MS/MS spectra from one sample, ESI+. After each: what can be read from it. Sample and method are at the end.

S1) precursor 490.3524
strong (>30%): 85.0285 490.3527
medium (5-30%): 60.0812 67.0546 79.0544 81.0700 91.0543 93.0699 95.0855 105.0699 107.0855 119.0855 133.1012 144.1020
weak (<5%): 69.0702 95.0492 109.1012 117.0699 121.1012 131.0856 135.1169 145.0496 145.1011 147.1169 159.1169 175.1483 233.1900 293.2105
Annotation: A weak lead: CAR 22:5;O, C29H47NO5, [M+H]+. Estimated probability 0.51. Elutes at 6.3 min.
Peak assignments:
- 490.3527 C29H48NO5+ (precursor)
- 145.0496 C6H9O4+
- 144.1020 C7H14NO2+
- 131.0856 C10H11+
- 121.1012 C9H13+
- 119.0855 C9H11+
- 107.0855 C8H11+
- 105.0699 C8H9+
- 95.0855 C7H11+
- 93.0699 C7H9+
- 91.0543 C7H7+
- 85.0285 C4H5O2+
- 81.0700 C6H9+
- 79.0544 C6H7+
- 67.0546 C5H7+
- 60.0812 C3H10N+

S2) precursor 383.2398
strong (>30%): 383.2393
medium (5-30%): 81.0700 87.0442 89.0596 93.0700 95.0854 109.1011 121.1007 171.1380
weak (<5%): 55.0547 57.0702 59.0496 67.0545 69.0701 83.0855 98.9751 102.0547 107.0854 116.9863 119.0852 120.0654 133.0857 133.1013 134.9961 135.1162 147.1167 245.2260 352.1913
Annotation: Best ion formula, uncertain: C19H36NaO6+. This ion alone may not settle the call. Estimated probability 0.68. Elutes at 7.3 min.
Peak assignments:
- 383.2393 C19H36NaO6+ (precursor)
- 245.2260 C18H29+ (CH7NaO6 lost)
- 171.1380 C10H19O2+
- 147.1167 C11H15+
- 135.1162 C10H15+
- 121.1007 C9H13+
- 119.0852 C9H11+
- 109.1011 C8H13+
- 107.0854 C8H11+
- 95.0854 C7H11+
- 93.0700 C7H9+
- 89.0596 C4H9O2+
- 87.0442 C4H7O2+
- 83.0855 C6H11+
- 81.0700 C6H9+
- 69.0701 C5H9+
- 67.0545 C5H7+
- 59.0496 C3H7O+
- 57.0702 C4H9+
- 55.0547 C4H7+

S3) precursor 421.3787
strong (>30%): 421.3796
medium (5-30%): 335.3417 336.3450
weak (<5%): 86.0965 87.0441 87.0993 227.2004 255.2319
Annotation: Best ion formula, uncertain: C26H49N2O2+. Estimated probability 0.69. Elutes at 7.6 min.
Peak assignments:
- 421.3796 C26H49N2O2+ (precursor)
- 335.3417 C22H43N2+ (C4H6O2 lost)
- 255.2319 C16H31O2+ (C10H18N2 lost)
- 227.2004 C14H27O2+ (C12H22N2 lost)
- 87.0441 C4H7O2+
- 86.0965 C5H12N+

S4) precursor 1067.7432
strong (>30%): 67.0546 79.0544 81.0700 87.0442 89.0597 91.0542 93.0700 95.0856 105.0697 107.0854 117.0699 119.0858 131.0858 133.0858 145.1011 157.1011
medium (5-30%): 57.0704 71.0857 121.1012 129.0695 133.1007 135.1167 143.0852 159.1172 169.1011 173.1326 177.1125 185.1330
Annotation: By mass alone: 173.1326 C13H17+, 169.1011 C13H13+, 159.1172 C12H15+, 157.1011 C12H13+, 145.1011 C11H13+, 143.0852 C11H11+, 135.1167 C10H15+, 131.0858 C10H11+, 129.0695 C10H9+, 121.1012 C9H13+, 119.0858 C9H11+, 117.0699 C9H9+, 107.0854 C8H11+, 105.0697 C8H9+, 95.0856 C7H11+, 93.0700 C7H9+, 91.0542 C7H7+, 89.0597 C4H9O2+, 87.0442 C4H7O2+, 81.0700 C6H9+, 79.0544 C6H7+, 71.0857 C5H11+, 67.0546 C5H7+, 57.0704 C4H9+. Possible markers: 91.0542 (benzyl or tropylium), 89.0597 (polyethylene glycol unit). Elutes at 8.2 min.

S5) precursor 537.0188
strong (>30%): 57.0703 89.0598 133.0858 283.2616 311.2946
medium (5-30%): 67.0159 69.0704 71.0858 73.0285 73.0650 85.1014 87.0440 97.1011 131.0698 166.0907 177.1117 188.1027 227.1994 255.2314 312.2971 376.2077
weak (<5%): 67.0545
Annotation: By mass alone: 97.1011 C7H13+, 89.0598 C4H9O2+, 87.0440 C4H7O2+, 85.1014 C6H13+, 73.0650 C4H9O+, 73.0285 C3H5O2+, 71.0858 C5H11+, 69.0704 C5H9+, 57.0703 C4H9+. Possible markers: 89.0598 (polyethylene glycol unit). Elutes at 8.5 min.

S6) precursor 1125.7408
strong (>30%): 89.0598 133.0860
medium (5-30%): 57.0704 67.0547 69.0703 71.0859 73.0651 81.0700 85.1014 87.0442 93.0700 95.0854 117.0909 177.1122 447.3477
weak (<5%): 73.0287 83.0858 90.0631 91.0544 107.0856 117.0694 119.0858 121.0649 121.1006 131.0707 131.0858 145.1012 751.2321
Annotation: By mass alone: 95.0854 C7H11+, 93.0700 C7H9+, 89.0598 C4H9O2+, 87.0442 C4H7O2+, 85.1014 C6H13+, 81.0700 C6H9+, 73.0651 C4H9O+, 71.0859 C5H11+, 69.0703 C5H9+, 67.0547 C5H7+, 57.0704 C4H9+. Possible markers: 89.0598 (polyethylene glycol unit). Elutes at 8.7 min.

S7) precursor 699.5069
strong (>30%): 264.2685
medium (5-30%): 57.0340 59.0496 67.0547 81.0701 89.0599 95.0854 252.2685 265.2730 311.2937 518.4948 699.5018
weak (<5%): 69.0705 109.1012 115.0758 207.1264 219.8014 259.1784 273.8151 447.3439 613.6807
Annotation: Formula candidates: C38H72N2O7P+ (score 0.11, explains 82%). By mass alone: 95.0854 C7H11+, 89.0599 C4H9O2+, 81.0701 C6H9+, 67.0547 C5H7+, 59.0496 C3H7O+, 57.0340 C3H5O+. Elutes at 9.3 min.

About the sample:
Organism or sample type: Homo sapiens
Instrument: Q Exactive
Study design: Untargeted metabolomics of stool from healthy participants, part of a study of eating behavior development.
Method: C18 RP-UHPLC, Q Exactive, positive mode
Material: stool
Extract: ethanol-water (9:1)
Clinical group: healthy
Data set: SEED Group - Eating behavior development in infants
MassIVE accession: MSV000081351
